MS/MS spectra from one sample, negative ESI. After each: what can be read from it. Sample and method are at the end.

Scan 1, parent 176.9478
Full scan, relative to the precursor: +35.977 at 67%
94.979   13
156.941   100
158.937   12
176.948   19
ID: Precursor loses H2O to 158.937, HF to 156.941. RT = 5.4 min CE 30.

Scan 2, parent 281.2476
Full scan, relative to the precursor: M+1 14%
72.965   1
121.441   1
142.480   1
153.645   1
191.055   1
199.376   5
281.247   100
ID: Tentative composition C18H33O2-. A better scan would help confirm this. RT = 5.4 min CE 30.

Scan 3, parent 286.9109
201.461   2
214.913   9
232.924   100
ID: Likely inorganic or metal-containing ion. RT = 5.3 min CE 30.

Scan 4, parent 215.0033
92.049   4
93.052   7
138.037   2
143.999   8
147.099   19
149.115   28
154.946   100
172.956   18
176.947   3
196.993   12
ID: Ranked ion formulas (unconfirmed): C10H9Cl2O- (42% of fragment height); C9H9ClO2P- (52% of fragment height). The spectrum may be mixed. RT = 5.2 min CE 30.

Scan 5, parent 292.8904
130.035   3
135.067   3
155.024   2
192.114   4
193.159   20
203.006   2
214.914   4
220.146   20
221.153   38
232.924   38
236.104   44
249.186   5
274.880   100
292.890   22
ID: Likely inorganic or metal-containing ion. The spectrum may be mixed. RT = 4.9 min CE 30.

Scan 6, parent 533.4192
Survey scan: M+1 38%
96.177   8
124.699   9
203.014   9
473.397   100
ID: The ion is C33H57O5-. A better scan would help confirm this. RT = 5.5 min CE 30.

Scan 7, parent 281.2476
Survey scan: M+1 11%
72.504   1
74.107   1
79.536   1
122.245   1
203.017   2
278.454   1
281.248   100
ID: Tentative composition C18H33O2-. A better scan would help confirm this. RT = 4.7 min CE 30.

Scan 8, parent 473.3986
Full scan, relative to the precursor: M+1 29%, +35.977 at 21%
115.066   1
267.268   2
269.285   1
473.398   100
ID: The ion is C31H53O3-. A better scan would help confirm this. RT = 5.5 min CE 30.

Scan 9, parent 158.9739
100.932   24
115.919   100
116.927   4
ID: Likely inorganic or metal-containing ion. RT = 4.9 min CE 30.

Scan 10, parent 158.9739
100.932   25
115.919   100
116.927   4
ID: Likely inorganic or metal-containing ion. RT = 5.5 min CE 30.

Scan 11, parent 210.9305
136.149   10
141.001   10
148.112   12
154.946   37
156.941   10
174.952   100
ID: Likely inorganic or metal-containing ion. RT = 5.2 min CE 30.

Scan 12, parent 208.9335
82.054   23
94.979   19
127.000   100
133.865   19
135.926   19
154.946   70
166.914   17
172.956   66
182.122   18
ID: Likely inorganic or metal-containing ion. A better scan would help confirm this. RT = 4.6 min CE 30.

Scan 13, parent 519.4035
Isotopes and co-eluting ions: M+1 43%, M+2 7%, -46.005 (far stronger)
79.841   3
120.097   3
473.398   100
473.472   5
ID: The ion is C32H55O5-. A better scan would help confirm this. RT = 5.5 min CE 30.
Peaks:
- 473.398 C31H53O3- (loss of CH2O2)

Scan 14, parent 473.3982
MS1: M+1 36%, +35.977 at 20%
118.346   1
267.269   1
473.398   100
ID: The ion is C31H53O3-. A better scan would help confirm this. RT = 5.5 min CE 30.

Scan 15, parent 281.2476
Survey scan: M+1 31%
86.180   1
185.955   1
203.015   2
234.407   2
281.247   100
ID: Tentative composition C18H33O2-. A better scan would help confirm this. RT = 5.2 min CE 30.

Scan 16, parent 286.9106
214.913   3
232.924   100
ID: Likely inorganic or metal-containing ion. A better scan would help confirm this. RT = 5.4 min CE 30.

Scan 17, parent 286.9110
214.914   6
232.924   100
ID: Likely inorganic or metal-containing ion. A better scan would help confirm this. RT = 4.9 min CE 30.

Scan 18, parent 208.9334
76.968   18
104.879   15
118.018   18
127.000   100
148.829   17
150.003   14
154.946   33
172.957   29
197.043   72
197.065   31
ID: Likely inorganic or metal-containing ion. A better scan would help confirm this. RT = 5.3 min CE 30.

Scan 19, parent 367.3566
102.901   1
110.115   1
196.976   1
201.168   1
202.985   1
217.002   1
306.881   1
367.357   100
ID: Tentative composition C24H47O2-. A better scan would help confirm this. The spectrum may be mixed. RT = 5.2 min CE 30.

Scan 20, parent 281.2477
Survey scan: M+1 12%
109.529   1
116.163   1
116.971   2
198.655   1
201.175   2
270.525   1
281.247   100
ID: Tentative composition C18H33O2-. A better scan would help confirm this. RT = 5.0 min CE 30.

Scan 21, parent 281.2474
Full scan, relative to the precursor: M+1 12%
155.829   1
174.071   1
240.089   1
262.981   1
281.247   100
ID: Tentative composition C18H33O2-. A better scan would help confirm this. RT = 5.1 min CE 30.

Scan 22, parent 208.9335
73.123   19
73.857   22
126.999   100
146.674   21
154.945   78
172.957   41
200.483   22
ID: Likely inorganic or metal-containing ion. A better scan would help confirm this. RT = 4.7 min CE 30.

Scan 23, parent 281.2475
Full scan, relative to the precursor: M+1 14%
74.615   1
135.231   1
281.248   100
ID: Tentative composition C18H33O2-. A better scan would help confirm this. RT = 4.9 min CE 30.

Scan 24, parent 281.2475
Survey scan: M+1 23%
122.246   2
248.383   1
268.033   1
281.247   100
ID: Tentative composition C18H33O2-. A better scan would help confirm this. RT = 5.1 min CE 30.

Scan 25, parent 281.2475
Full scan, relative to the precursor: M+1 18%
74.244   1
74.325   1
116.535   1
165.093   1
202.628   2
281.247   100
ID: Tentative composition C18H33O2-. A better scan would help confirm this. RT = 4.6 min CE 30.

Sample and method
Sample origin: Homo sapiens
Instrument: Thermo Q Exactive Plus Orbitrap
Preparation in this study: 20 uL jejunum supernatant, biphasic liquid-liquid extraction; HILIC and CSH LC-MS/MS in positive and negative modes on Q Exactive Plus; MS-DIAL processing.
Time: time point 19
Material: jejunum lumen supernatant
Method: CSH, negative mode
This injection: factor: Time point 19
Study: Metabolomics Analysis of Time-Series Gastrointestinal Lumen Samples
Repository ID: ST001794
